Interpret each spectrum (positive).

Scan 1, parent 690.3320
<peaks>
peak_mz: 313.1800 | rel_int: 34 | ion: C20H25O3+
peak_mz: 253.1586 | rel_int: 100 | ion: C18H21O+
peak_mz: 195.1166 | rel_int: 24 | ion: C15H15+
peak_mz: 169.1008 | rel_int: 30 | ion: C13H13+
peak_mz: 131.0854 | rel_int: 26 | ion: C10H11+
peak_mz: 129.0697 | rel_int: 17 | ion: C10H9+
peak_mz: 117.0698 | rel_int: 19 | ion: C9H9+
peak_mz: 95.0492 | rel_int: 29 | ion: C6H7O+
peak_mz: 91.0543 | rel_int: 17 | ion: C7H7+
peak_mz: 67.0546 | rel_int: 15 | ion: C5H7+
</peaks>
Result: C32H52NO15+; most likely C32H48O15 as [M+NH4]+. No structure assigned. (p = 0.81). tR 315 s.

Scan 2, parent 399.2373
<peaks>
peak_mz: 399.2389 | rel_int: 41 | ion: precursor
peak_mz: 227.1275 | rel_int: 20 | ion: C12H19O4+
peak_mz: 189.1120 | rel_int: 49 | ion: C9H17O4+
peak_mz: 173.1171 | rel_int: 17 | ion: C9H17O3+
peak_mz: 125.0960 | rel_int: 73 | ion: C8H13O+
peak_mz: 109.1011 | rel_int: 100 | ion: C8H13+
peak_mz: 107.0854 | rel_int: 23 | ion: C8H11+
peak_mz: 97.1012 | rel_int: 59 | ion: C7H13+
peak_mz: 83.0856 | rel_int: 23 | ion: C6H11+
peak_mz: 67.0546 | rel_int: 67 | ion: C5H7+
</peaks>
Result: C21H35O7+; most likely C21H34O7 as [M+H]+. No structure assigned. (p = 0.72). tR 313 s.

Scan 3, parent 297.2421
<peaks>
peak_mz: 279.2318 | rel_int: 50 | ion: C18H31O2+ loss of H2O
peak_mz: 121.1011 | rel_int: 60 | ion: C9H13+
peak_mz: 109.1011 | rel_int: 58 | ion: C8H13+
peak_mz: 107.0854 | rel_int: 45 | ion: C8H11+
peak_mz: 95.0855 | rel_int: 100 | ion: C7H11+
peak_mz: 93.0698 | rel_int: 45 | ion: C7H9+
peak_mz: 83.0856 | rel_int: 78 | ion: C6H11+
peak_mz: 81.0700 | rel_int: 90 | ion: C6H9+
peak_mz: 69.0702 | rel_int: 48 | ion: C5H9+
peak_mz: 67.0546 | rel_int: 53 | ion: C5H7+
</peaks>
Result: A weak lead: FA 18:1;O2, C18H34O4, [M+H-H2O]+. (p = 0.54). tR 315 s.

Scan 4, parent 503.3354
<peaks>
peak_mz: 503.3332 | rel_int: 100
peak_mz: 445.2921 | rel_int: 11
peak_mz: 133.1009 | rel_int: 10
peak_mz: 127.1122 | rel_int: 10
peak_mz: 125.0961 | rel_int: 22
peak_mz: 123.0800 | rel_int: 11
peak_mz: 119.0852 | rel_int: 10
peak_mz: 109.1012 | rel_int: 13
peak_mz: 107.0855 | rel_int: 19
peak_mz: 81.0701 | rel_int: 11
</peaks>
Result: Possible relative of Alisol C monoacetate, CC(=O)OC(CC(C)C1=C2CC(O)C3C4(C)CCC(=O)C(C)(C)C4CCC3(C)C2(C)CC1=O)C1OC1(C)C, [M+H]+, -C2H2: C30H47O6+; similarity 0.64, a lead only. Candidate ion formulas, none certain: C30H47O6+, score 0.28. Fragments with one fitting formula: 133.1009 C10H13+, 127.1122 C8H15O+, 125.0961 C8H13O+, 123.0800 C8H11O+, 119.0852 C9H11+, 109.1012 C8H13+, 107.0855 C8H11+, 81.0701 C6H9+. tR 318 s.

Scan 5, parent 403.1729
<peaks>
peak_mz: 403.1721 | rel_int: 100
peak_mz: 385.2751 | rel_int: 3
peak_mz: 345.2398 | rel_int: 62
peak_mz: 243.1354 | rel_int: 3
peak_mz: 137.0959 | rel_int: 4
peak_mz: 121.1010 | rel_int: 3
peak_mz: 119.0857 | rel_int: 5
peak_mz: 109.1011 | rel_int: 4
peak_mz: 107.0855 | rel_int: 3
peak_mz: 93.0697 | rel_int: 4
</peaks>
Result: Ion formula probably C20H28NaO7+. tR 323 s.

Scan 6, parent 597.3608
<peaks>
peak_mz: 597.3615 | rel_int: 100 | ion: precursor
peak_mz: 409.2561 | rel_int: 31 | ion: C21H38NaO6+
peak_mz: 353.2296 | rel_int: 57 | ion: C18H34NaO5+
peak_mz: 211.0936 | rel_int: 14 | ion: C9H16NaO4+
peak_mz: 189.1122 | rel_int: 8 | ion: C9H17O4+
peak_mz: 125.0961 | rel_int: 13 | ion: C8H13O+
peak_mz: 107.0858 | rel_int: 6 | ion: C8H11+
peak_mz: 97.1012 | rel_int: 13 | ion: C7H13+
peak_mz: 95.0854 | rel_int: 8 | ion: C7H11+
peak_mz: 81.0700 | rel_int: 7 | ion: C6H9+
</peaks>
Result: C30H54NaO10+; most likely C30H54O10 as [M+Na]+. No structure assigned. (p = 0.85). tR 309 s.

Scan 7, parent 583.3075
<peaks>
peak_mz: 583.3074 | rel_int: 100 | ion: precursor
peak_mz: 409.2172 | rel_int: 21
peak_mz: 395.2031 | rel_int: 34 | ion: C19H32NaO7+
peak_mz: 227.1277 | rel_int: 25 | ion: C12H19O4+
peak_mz: 211.0946 | rel_int: 28 | ion: C9H16NaO4+
peak_mz: 189.1120 | rel_int: 16 | ion: C9H17O4+
peak_mz: 125.0961 | rel_int: 33 | ion: C8H13O+
peak_mz: 97.1010 | rel_int: 33 | ion: C7H13+
peak_mz: 83.0858 | rel_int: 23 | ion: C6H11+
peak_mz: 55.0547 | rel_int: 16 | ion: C4H7+
</peaks>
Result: Ion formula probably C28H48NaO11+. (p = 0.51). tR 318 s.

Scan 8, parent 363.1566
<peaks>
peak_mz: 307.0938 | rel_int: 5 | ion: C12H20O7P+ loss of C4H8
peak_mz: 251.0314 | rel_int: 99 | ion: C8H12O7P+
peak_mz: 219.0052 | rel_int: 9 | ion: C7H8O6P+
peak_mz: 171.0650 | rel_int: 8 | ion: C8H11O4+
peak_mz: 153.0545 | rel_int: 36 | ion: C8H9O3+
peak_mz: 139.0388 | rel_int: 8 | ion: C7H7O3+
peak_mz: 125.0596 | rel_int: 100 | ion: C7H9O2+
</peaks>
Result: C16H28O7P+; most likely C16H27O7P as [M+H]+. No structure assigned. (p = 0.76). tR 328 s.

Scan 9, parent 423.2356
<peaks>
peak_mz: 423.2353 | rel_int: 100 | ion: precursor
peak_mz: 251.1247 | rel_int: 9 | ion: C12H20NaO4+
peak_mz: 195.0990 | rel_int: 12 | ion: C9H16NaO3+
peak_mz: 169.0857 | rel_int: 12 | ion: C9H13O3+
peak_mz: 125.0959 | rel_int: 7 | ion: C8H13O+
peak_mz: 109.1011 | rel_int: 11 | ion: C8H13+
peak_mz: 95.0854 | rel_int: 9 | ion: C7H11+
peak_mz: 93.0699 | rel_int: 8 | ion: C7H9+
peak_mz: 81.0699 | rel_int: 8 | ion: C6H9+
peak_mz: 79.0542 | rel_int: 6 | ion: C6H7+
</peaks>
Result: Ion formula probably C21H36NaO7+. (p = 0.66). tR 322 s.

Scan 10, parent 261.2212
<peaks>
peak_mz: 261.2213 | rel_int: 100 | ion: precursor
peak_mz: 243.2107 | rel_int: 60 | ion: C18H27+ loss of H2O
peak_mz: 203.1792 | rel_int: 56 | ion: C15H23+ loss of C3H6O
peak_mz: 147.1168 | rel_int: 43 | ion: C11H15+
peak_mz: 135.1167 | rel_int: 51 | ion: C10H15+
peak_mz: 121.1011 | rel_int: 64 | ion: C9H13+
peak_mz: 107.0854 | rel_int: 58 | ion: C8H11+
peak_mz: 95.0854 | rel_int: 61 | ion: C7H11+
peak_mz: 93.0700 | rel_int: 50 | ion: C7H9+
peak_mz: 69.0701 | rel_int: 40 | ion: C5H9+
</peaks>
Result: A weak lead: FA 18:3, C18H30O2, [M+H-H2O]+. (p = 0.52). tR 319 s.

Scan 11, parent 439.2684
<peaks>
peak_mz: 439.2694 | rel_int: 52 | ion: precursor
peak_mz: 189.1118 | rel_int: 59 | ion: C9H17O4+
peak_mz: 149.1325 | rel_int: 32 | ion: C11H17+
peak_mz: 125.0960 | rel_int: 100 | ion: C8H13O+
peak_mz: 107.0854 | rel_int: 50 | ion: C8H11+
peak_mz: 97.1012 | rel_int: 93 | ion: C7H13+
peak_mz: 93.0699 | rel_int: 52 | ion: C7H9+
peak_mz: 83.0856 | rel_int: 43 | ion: C6H11+
peak_mz: 81.0700 | rel_int: 64 | ion: C6H9+
peak_mz: 67.0546 | rel_int: 54 | ion: C5H7+
</peaks>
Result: Ion formula probably C24H39O7+. (p = 0.74). tR 308 s.

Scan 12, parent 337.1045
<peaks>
peak_mz: 337.1044 | rel_int: 100 | ion: precursor
peak_mz: 319.2254 | rel_int: 10
peak_mz: 319.1554 | rel_int: 7
peak_mz: 225.0526 | rel_int: 6 | ion: C12H10NaO3+
peak_mz: 167.1064 | rel_int: 10 | ion: C10H15O2+
peak_mz: 127.0750 | rel_int: 9 | ion: C7H11O2+
peak_mz: 109.1010 | rel_int: 7 | ion: C8H13+
peak_mz: 109.0648 | rel_int: 8 | ion: C7H9O+
peak_mz: 95.0855 | rel_int: 13 | ion: C7H11+
peak_mz: 81.0699 | rel_int: 15 | ion: C6H9+
</peaks>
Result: C18H18NaO5+; most likely C18H18O5 as [M+Na]+. No structure assigned. A better scan would help confirm this. (p = 0.72). tR 311 s.

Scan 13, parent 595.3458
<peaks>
peak_mz: 595.3458 | rel_int: 100 | ion: precursor
peak_mz: 407.2425 | rel_int: 22 | ion: C23H35O6+
peak_mz: 351.2141 | rel_int: 54 | ion: C18H32NaO5+
peak_mz: 267.1210 | rel_int: 13 | ion: C12H20NaO5+
peak_mz: 211.0943 | rel_int: 17 | ion: C9H16NaO4+
peak_mz: 195.1002 | rel_int: 8
peak_mz: 189.1124 | rel_int: 10 | ion: C9H17O4+
peak_mz: 125.0961 | rel_int: 20 | ion: C8H13O+
peak_mz: 95.0852 | rel_int: 8 | ion: C7H11+
peak_mz: 67.0546 | rel_int: 9 | ion: C5H7+
</peaks>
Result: C30H52NaO10+; most likely C30H52O10 as [M+Na]+. No structure assigned. A better scan would help confirm this. (p = 0.89). tR 325 s.

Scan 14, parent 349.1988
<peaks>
peak_mz: 349.1985 | rel_int: 100 | ion: precursor
peak_mz: 331.1878 | rel_int: 6 | ion: C18H28NaO4+ loss of H2O
peak_mz: 303.1577 | rel_int: 2 | ion: C16H24NaO4+ loss of C2H6O
peak_mz: 223.0940 | rel_int: 17 | ion: C10H16NaO4+
peak_mz: 221.1147 | rel_int: 20 | ion: C11H18NaO3+
peak_mz: 205.0807 | rel_int: 2
peak_mz: 197.0778 | rel_int: 3 | ion: C8H14NaO4+
peak_mz: 107.0855 | rel_int: 3 | ion: C8H11+
peak_mz: 95.0854 | rel_int: 3 | ion: C7H11+
peak_mz: 93.0700 | rel_int: 2 | ion: C7H9+
</peaks>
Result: Ion formula probably C18H30NaO5+. A better scan would help confirm this. (p = 0.82). tR 310 s.

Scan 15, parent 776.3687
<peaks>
peak_mz: 339.1955 | rel_int: 47 | ion: C22H27O3+
peak_mz: 279.1739 | rel_int: 100 | ion: C20H23O+
peak_mz: 221.1323 | rel_int: 26 | ion: C17H17+
peak_mz: 195.1162 | rel_int: 32 | ion: C15H15+
peak_mz: 181.1010 | rel_int: 20 | ion: C14H13+
peak_mz: 167.0855 | rel_int: 18 | ion: C13H11+
peak_mz: 131.0856 | rel_int: 17 | ion: C10H11+
peak_mz: 95.0491 | rel_int: 34 | ion: C6H7O+
peak_mz: 93.0699 | rel_int: 20 | ion: C7H9+
peak_mz: 91.0543 | rel_int: 19 | ion: C7H7+
</peaks>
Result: C36H58NO17+; most likely C36H54O17 as [M+NH4]+. No structure assigned. (p = 0.84). tR 328 s.

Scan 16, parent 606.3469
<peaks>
peak_mz: 415.2305 | rel_int: 17
peak_mz: 401.2158 | rel_int: 40 | ion: C20H33O8+
peak_mz: 383.2055 | rel_int: 35 | ion: C20H31O7+
peak_mz: 227.1278 | rel_int: 100 | ion: C12H19O4+
peak_mz: 213.1121 | rel_int: 45 | ion: C11H17O4+
peak_mz: 189.1120 | rel_int: 50 | ion: C9H17O4+
peak_mz: 175.0967 | rel_int: 28 | ion: C8H15O4+
peak_mz: 125.0961 | rel_int: 62 | ion: C8H13O+
peak_mz: 97.1012 | rel_int: 34 | ion: C7H13+
peak_mz: 83.0856 | rel_int: 30 | ion: C6H11+
</peaks>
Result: Ion formula probably C29H52NO12+. tR 326 s.

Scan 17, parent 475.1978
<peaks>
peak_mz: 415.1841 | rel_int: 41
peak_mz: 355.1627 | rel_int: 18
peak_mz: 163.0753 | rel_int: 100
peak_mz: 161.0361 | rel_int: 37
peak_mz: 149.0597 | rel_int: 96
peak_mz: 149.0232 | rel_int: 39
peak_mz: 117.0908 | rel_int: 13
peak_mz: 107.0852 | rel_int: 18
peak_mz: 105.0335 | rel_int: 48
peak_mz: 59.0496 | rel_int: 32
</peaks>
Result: Fragments with one fitting formula: 117.0908 C6H13O2+, 107.0852 C8H11+, 59.0496 C3H7O+. tR 329 s.

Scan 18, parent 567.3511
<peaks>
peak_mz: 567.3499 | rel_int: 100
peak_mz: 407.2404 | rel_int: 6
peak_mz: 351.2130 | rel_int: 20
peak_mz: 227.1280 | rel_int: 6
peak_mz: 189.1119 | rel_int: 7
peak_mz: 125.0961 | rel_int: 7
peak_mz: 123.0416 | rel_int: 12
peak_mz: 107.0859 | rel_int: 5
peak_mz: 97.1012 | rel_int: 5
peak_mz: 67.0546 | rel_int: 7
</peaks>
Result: Fragments with one fitting formula: 125.0961 C8H13O+, 107.0859 C8H11+, 97.1012 C7H13+, 67.0546 C5H7+. tR 321 s.

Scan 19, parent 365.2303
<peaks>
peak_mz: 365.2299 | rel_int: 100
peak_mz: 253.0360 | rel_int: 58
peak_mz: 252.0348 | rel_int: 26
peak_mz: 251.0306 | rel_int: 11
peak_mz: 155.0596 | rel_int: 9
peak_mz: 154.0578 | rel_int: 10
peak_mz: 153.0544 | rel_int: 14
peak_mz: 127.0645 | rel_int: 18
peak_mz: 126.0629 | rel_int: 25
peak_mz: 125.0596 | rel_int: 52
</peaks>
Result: Fragments with one fitting formula: 153.0544 C8H9O3+, 125.0596 C7H9O2+. tR 327 s.

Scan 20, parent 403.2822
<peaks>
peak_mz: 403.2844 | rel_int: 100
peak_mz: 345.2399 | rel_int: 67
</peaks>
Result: Candidate ion formulas, none certain: C23H40NaO4+, score 0.08. tR 324 s.

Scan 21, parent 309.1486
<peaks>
peak_mz: 309.1490 | rel_int: 35 | ion: precursor
peak_mz: 291.1953 | rel_int: 100
peak_mz: 162.0675 | rel_int: 37 | ion: C10H10O2+•
peak_mz: 137.0597 | rel_int: 40 | ion: C8H9O2+
peak_mz: 133.0646 | rel_int: 34 | ion: C9H9O+
peak_mz: 99.0803 | rel_int: 35 | ion: C6H11O+
peak_mz: 95.0855 | rel_int: 45 | ion: C7H11+
peak_mz: 93.0699 | rel_int: 34 | ion: C7H9+
peak_mz: 81.0700 | rel_int: 42 | ion: C6H9+
peak_mz: 71.0858 | rel_int: 35 | ion: C5H11+
</peaks>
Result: Ion formula probably C20H21O3+. A better scan would help confirm this. (p = 0.80). tR 311 s.

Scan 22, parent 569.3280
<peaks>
peak_mz: 569.3278 | rel_int: 100 | ion: precursor
peak_mz: 409.2203 | rel_int: 39 | ion: C20H34NaO7+
peak_mz: 381.2240 | rel_int: 33 | ion: C19H34NaO6+
peak_mz: 211.0939 | rel_int: 19 | ion: C9H16NaO4+
peak_mz: 189.1115 | rel_int: 11 | ion: C9H17O4+
peak_mz: 183.0991 | rel_int: 18 | ion: C8H16NaO3+
peak_mz: 125.0960 | rel_int: 30 | ion: C8H13O+
peak_mz: 107.0853 | rel_int: 16 | ion: C8H11+
peak_mz: 97.1012 | rel_int: 33 | ion: C7H13+
peak_mz: 55.0548 | rel_int: 13 | ion: C4H7+
</peaks>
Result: Ion formula probably C28H50NaO10+. tR 323 s.

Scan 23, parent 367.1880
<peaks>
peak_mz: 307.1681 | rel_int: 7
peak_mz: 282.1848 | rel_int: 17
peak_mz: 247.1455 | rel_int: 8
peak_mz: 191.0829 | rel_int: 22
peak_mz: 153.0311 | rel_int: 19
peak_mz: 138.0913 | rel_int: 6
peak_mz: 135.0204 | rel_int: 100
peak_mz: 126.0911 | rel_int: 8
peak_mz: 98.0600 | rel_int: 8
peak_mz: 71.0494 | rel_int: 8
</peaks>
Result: Fragments with one fitting formula: 138.0913 C8H12NO+, 126.0911 C7H12NO+, 98.0600 C5H8NO+, 71.0494 C4H7O+. tR 317 s.

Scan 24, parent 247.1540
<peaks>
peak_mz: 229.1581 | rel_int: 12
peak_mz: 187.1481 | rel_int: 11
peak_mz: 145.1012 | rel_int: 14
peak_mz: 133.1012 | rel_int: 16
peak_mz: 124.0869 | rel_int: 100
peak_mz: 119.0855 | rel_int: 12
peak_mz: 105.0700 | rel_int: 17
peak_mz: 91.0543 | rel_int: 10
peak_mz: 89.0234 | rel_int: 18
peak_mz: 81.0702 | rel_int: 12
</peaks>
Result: The ion is C12H23O5+. A better scan would help confirm this. tR 311 s.

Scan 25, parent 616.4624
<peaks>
peak_mz: 233.1739 | rel_int: 5 | ion: C12H25O4+
peak_mz: 175.1327 | rel_int: 13 | ion: C9H19O3+
peak_mz: 117.0909 | rel_int: 42 | ion: C6H13O2+
peak_mz: 115.0754 | rel_int: 6 | ion: C6H11O2+
peak_mz: 59.0496 | rel_int: 100 | ion: C3H7O+
peak_mz: 57.0339 | rel_int: 9 | ion: C3H5O+
</peaks>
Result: [M+NH4]+ of C30H62O11, probably PPG (10), CC(O)COC(C)COC(C)COC(C)COC(C)COC(C)COC(C)COC(C)COC(C)COC(C)CO. (p = 0.81). tR 314 s.
Structure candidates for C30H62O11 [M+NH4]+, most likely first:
- 0.81 PPG (10), CC(O)COC(C)COC(C)COC(C)COC(C)COC(C)COC(C)COC(C)COC(C)COC(C)CO
- 0.06 CC(O)COC(C)COC(C)COC(C)COC(C)COCC(C)OCC(C)OCC(C)OCC(C)OCC(C)O
- 0.13 something else

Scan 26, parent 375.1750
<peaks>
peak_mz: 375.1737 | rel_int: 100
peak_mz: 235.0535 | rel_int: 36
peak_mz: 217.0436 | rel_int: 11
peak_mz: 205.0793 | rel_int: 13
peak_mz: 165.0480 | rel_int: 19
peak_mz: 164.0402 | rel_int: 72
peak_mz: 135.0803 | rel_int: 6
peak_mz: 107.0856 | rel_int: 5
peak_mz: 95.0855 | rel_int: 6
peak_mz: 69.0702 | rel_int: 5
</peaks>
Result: Fragments with one fitting formula: 135.0803 C9H11O+, 107.0856 C8H11+, 95.0855 C7H11+, 69.0702 C5H9+. tR 314 s.

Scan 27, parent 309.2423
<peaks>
peak_mz: 277.2158 | rel_int: 36 | ion: C18H29O2+ loss of CH4O
peak_mz: 235.0753 | rel_int: 63
peak_mz: 185.0960 | rel_int: 33
peak_mz: 162.0674 | rel_int: 95
peak_mz: 161.0597 | rel_int: 50
peak_mz: 147.0440 | rel_int: 36
peak_mz: 137.0596 | rel_int: 100 | ion: C8H9O2+
peak_mz: 133.0647 | rel_int: 77 | ion: C9H9O+
peak_mz: 107.0491 | rel_int: 79 | ion: C7H7O+
peak_mz: 105.0699 | rel_int: 40 | ion: C8H9+
</peaks>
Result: Ion formula probably C19H33O3+. (p = 0.70). tR 308 s.

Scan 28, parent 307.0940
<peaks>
peak_mz: 251.0314 | rel_int: 41 | ion: C13H8NaO4+ loss of C4H8
peak_mz: 219.0052 | rel_int: 5
peak_mz: 171.0650 | rel_int: 9 | ion: C8H11O4+
peak_mz: 153.0545 | rel_int: 23 | ion: C8H9O3+
peak_mz: 139.0389 | rel_int: 7 | ion: C7H7O3+
peak_mz: 125.0597 | rel_int: 100 | ion: C7H9O2+
</peaks>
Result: C17H16NaO4+; most likely C17H16O4 as [M+Na]+. No structure assigned. A better scan would help confirm this. (p = 0.70). tR 328 s.

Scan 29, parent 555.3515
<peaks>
peak_mz: 293.2106 | rel_int: 73 | ion: C18H29O3+
peak_mz: 275.2001 | rel_int: 35 | ion: C18H27O2+
peak_mz: 227.1275 | rel_int: 52 | ion: C12H19O4+
peak_mz: 189.1122 | rel_int: 52 | ion: C9H17O4+
peak_mz: 125.0961 | rel_int: 100 | ion: C8H13O+
peak_mz: 109.1012 | rel_int: 34 | ion: C8H13+
peak_mz: 107.0855 | rel_int: 37 | ion: C8H11+
peak_mz: 97.1011 | rel_int: 69 | ion: C7H13+
peak_mz: 83.0857 | rel_int: 43 | ion: C6H11+
peak_mz: 67.0546 | rel_int: 46 | ion: C5H7+
</peaks>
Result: Ion formula probably C30H51O9+. (p = 0.78). tR 327 s.

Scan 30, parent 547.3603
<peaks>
peak_mz: 547.3618 | rel_int: 100 | ion: precursor
peak_mz: 489.3193 | rel_int: 7 | ion: C27H46NaO6+ loss of C3H6O
peak_mz: 431.2767 | rel_int: 22 | ion: C24H40NaO5+
peak_mz: 387.2383 | rel_int: 6 | ion: C20H35O7+
peak_mz: 227.1281 | rel_int: 5 | ion: C12H19O4+
peak_mz: 189.1125 | rel_int: 9 | ion: C9H17O4+
peak_mz: 125.0961 | rel_int: 12 | ion: C8H13O+
peak_mz: 107.0857 | rel_int: 7 | ion: C8H11+
peak_mz: 97.1012 | rel_int: 8 | ion: C7H13+
peak_mz: 81.0700 | rel_int: 4 | ion: C6H9+
</peaks>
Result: Ion formula probably C30H52NaO7+. A better scan would help confirm this. (p = 0.72). tR 322 s.

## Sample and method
Source given for the study: environmental samples
Mass spectrometer: Q Exactive
Preparation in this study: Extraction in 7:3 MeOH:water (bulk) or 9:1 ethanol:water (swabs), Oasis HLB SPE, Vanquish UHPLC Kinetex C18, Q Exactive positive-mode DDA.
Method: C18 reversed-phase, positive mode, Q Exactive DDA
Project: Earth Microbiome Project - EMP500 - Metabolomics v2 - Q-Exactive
